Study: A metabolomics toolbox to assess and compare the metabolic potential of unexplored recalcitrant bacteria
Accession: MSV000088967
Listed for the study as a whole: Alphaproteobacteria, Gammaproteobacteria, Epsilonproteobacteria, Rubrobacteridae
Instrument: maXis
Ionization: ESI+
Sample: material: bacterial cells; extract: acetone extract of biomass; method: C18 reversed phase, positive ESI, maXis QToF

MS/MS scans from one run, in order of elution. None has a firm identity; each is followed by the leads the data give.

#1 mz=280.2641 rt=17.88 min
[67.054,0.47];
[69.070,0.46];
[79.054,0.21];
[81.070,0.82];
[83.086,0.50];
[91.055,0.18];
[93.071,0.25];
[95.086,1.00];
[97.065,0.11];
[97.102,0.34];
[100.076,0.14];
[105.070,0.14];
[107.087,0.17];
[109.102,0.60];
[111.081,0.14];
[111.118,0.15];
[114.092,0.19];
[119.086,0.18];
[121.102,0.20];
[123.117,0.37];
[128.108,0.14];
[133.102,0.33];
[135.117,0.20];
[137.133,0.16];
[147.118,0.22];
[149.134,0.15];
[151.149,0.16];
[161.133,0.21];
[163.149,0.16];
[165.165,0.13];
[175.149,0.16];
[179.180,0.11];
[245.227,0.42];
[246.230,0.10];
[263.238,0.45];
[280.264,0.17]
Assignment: A weak lead: FA 18:2 amide, C18H33NO, [M+H]+. (p = 0.66).
Assigned peaks: 280.264: precursor; 263.238: C18H31O+ (loss of NH3); 245.227: C18H29+ (loss of H2O + NH3); 179.180: C13H23+; 165.165: C12H21+; 163.149: C12H19+; 151.149: C11H19+; 149.134: C11H17+; 147.118: C11H15+; 137.133: C10H17+; 135.117: C10H15+; 133.102: C10H13+; 128.108: C7H14NO+; 123.117: C9H15+; 121.102: C9H13+; 119.086: C9H11+; 114.092: C6H12NO+; 111.118: C8H15+; 111.081: C7H11O+; 109.102: C8H13+; 107.087: C8H11+; 105.070: C8H9+; 100.076: C5H10NO+; 97.102: C7H13+; 97.065: C6H9O+; 95.086: C7H11+; 93.071: C7H9+; 91.055: C7H7+; 83.086: C6H11+; 81.070: C6H9+; 79.054: C6H7+; 69.070: C5H9+; 67.054: C5H7+

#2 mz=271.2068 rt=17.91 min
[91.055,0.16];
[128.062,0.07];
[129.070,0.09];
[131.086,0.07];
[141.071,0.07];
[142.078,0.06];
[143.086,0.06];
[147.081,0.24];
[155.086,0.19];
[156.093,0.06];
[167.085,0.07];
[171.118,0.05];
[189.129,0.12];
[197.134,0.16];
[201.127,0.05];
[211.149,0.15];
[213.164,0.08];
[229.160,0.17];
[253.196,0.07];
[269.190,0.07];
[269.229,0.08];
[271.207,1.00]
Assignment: Best ion formula, uncertain: C19H27O+. This spectrum alone may not be enough to confirm it. (p = 0.61).
Assigned peaks: 271.207: precursor; 253.196: C19H25+ (loss of H2O); 229.160: C16H21O+ (loss of C3H6); 213.164: C16H21+ (loss of C3H6O); 211.149: C16H19+ (loss of C3H8O); 201.127: C14H17O+ (loss of C5H10); 197.134: C15H17+ (loss of C4H10O); 189.129: C13H17O+ (loss of C6H10); 171.118: C13H15+; 155.086: C12H11+; 147.081: C10H11O+; 143.086: C11H11+; 142.078: C11H10+•; 141.071: C11H9+; 131.086: C10H11+; 129.070: C10H9+; 128.062: C10H8+•; 91.055: C7H7+

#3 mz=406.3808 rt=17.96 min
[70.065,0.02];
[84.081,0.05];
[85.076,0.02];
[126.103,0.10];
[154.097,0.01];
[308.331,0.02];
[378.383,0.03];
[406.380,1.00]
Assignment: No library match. Formula candidates: C25H48N3O+, score 0.79. The first would be C25H47N3O as [M+H]+. Assuming C25H48N3O+: fragments: 308.331 C21H42N+, 154.097 C7H12N3O+, 126.103 C6H12N3+, 85.076 C4H9N2+, 84.081 C5H10N+, 70.065 C4H8N+.

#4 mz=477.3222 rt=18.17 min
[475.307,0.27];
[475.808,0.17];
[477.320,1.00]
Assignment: Best ion formula, uncertain: C26H46NaO6+.

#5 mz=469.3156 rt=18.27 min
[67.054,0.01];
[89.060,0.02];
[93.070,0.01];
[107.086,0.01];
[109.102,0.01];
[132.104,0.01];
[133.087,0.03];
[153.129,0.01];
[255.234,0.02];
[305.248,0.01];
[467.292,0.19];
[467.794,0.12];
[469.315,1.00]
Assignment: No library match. No confident formula. By mass alone: 133.087 C6H13O3+, 89.060 C4H9O2+. Possible markers: 133.087 (polyethylene glycol unit).

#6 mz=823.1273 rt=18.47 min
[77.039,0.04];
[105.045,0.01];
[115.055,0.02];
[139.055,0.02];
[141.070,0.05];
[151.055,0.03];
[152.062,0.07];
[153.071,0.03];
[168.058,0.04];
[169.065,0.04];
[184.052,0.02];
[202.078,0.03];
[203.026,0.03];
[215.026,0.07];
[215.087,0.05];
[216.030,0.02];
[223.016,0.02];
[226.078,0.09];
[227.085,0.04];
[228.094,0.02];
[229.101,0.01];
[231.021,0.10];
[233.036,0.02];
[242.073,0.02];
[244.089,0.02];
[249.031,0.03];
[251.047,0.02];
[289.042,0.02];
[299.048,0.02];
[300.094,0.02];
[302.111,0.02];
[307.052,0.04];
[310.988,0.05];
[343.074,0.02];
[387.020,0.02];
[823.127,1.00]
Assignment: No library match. No confident formula. By mass alone: 141.070 C11H9+, 115.055 C9H7+, 105.045 C6H5N2+, 77.039 C6H5+.

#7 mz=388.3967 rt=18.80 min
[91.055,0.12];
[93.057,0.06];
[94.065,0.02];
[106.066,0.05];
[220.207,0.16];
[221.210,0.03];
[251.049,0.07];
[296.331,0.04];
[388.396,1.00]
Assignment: [M]+ of C27H50N; a weak lead is N-Benzyldimethylstearyl ammonium, CCCCCCCCCCCCCCCCCC[N+](C)(C)Cc1ccccc1 or something close to it. (p = 0.54).
Possible structures for C27H50N [M]+ (probability): N-Benzyldimethylstearyl ammonium, CCCCCCCCCCCCCCCCCC[N+](C)(C)Cc1ccccc1 (25%); 3-decyl-1-dodecylpyridin-1-ium, CCCCCCCCCCCC[n+]1cccc(CCCCCCCCCC)c1 (22%); 4-decyl-1-dodecylpyridin-1-ium, CCCCCCCCCCCC[n+]1ccc(CCCCCCCCCC)cc1 (12%); other (41%)
Assigned peaks: 388.396: precursor; 296.331: C20H42N+ (loss of C7H8); 220.207: C15H26N+; 106.066: C7H8N+; 94.065: C6H8N+; 93.057: C6H7N+•; 91.055: C7H7+

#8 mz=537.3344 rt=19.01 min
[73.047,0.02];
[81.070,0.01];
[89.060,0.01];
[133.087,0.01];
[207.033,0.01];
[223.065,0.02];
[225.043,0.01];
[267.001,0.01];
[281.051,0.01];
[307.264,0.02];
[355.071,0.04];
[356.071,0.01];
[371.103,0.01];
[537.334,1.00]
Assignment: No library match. No confident formula. By mass alone: 133.087 C6H13O3+, 89.060 C4H9O2+, 81.070 C6H9+. Possible markers: 89.060 (polyethylene glycol unit).

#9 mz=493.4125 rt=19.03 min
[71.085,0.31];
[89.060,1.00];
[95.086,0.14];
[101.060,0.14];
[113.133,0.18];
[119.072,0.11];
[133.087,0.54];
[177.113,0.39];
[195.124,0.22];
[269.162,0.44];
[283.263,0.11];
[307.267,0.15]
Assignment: Likely formula C27H56O7 ([M+H]+, ion C27H57O7+). (p = 0.82).
Possible structures for C27H56O7 [M+H]+ (probability): CCCCCCCCCCCCCCCCOCC(O)COCCOCCOCCOCCO (in silico) (9%); CCCCC(CC)COCC(COCCOCCOCCOCCO)OCC(CC)CCCC (in silico) (4%); other (87%)
Assigned peaks: 195.124: C8H19O5+; 119.072: C5H11O3+; 113.133: C8H17+; 101.060: C5H9O2+; 95.086: C7H11+; 71.085: C5H11+

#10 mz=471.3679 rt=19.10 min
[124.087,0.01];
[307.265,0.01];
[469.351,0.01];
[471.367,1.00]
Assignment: Best ion formula, uncertain: C25H52NaO6+. This ion alone may not settle the call.

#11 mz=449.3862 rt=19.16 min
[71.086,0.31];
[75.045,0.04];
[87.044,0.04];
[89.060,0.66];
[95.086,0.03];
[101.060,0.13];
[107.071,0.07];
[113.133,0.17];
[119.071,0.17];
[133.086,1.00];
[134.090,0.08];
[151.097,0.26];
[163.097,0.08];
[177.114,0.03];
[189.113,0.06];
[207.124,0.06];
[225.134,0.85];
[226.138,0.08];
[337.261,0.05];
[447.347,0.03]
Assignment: Likely formula C25H52O6 ([M+H]+, ion C25H53O6+). (p = 0.86).
Assigned peaks: 225.134: C9H21O6+; 207.124: C9H19O5+; 189.113: C9H17O4+; 163.097: C7H15O4+; 151.097: C6H15O4+; 119.071: C5H11O3+; 113.133: C8H17+; 107.071: C4H11O3+; 101.060: C5H9O2+; 87.044: C4H7O2+; 75.045: C3H7O2+; 71.086: C5H11+

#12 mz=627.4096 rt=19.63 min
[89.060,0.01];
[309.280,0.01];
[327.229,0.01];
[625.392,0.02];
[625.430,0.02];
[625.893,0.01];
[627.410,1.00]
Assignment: Best ion formula, uncertain: C32H60NaO10+. This scan alone may not settle the call.

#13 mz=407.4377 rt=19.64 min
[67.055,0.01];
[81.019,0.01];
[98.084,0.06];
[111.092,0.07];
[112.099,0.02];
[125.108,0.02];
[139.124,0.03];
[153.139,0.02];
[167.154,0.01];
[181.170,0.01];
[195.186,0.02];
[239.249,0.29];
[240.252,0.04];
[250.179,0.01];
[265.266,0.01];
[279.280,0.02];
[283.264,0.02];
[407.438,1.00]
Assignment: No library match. Formula candidates: C27H55N2+, score 0.48. By mass alone: 153.139 C9H17N2+, 139.124 C8H15N2+, 125.108 C7H13N2+, 111.092 C6H11N2+.

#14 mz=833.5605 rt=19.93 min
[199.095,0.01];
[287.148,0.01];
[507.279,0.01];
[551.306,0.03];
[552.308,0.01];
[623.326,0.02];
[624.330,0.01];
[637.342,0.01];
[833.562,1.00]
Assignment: [M+Na]+ of C42H82O14; a weak lead is CCCCCCCCC=CCCCCCCCC(=O)OCCOCCOCCOCCOCCOCCOCCOCCOCCOCCOCCOCCO or something close to it. This ion alone may not settle the call. (p = 0.57).
Assigned peaks: 833.562: precursor; 637.342: C28H54NaO14+; 623.326: C27H52NaO14+; 507.279: C22H44NaO11+; 287.148: C12H24NaO6+; 199.095: C8H16NaO4+

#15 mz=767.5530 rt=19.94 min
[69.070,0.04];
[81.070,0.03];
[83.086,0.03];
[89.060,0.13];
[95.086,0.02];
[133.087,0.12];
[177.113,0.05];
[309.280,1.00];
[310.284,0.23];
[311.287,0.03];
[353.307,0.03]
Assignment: Best ion formula, uncertain: C40H79O13+. (p = 0.57).
Possible structures for C40H78O13 [M+H]+ (probability): CCCCCCCCC=CCCCCCCCC(=O)OCCOCCOCCOCCOCCOCCOCCOCCOCCOCCOCCO (in silico) (14%); other (86%)
Assigned peaks: 309.280: C20H37O2+; 177.113: C8H17O4+; 133.087: C6H13O3+; 89.060: C4H9O2+
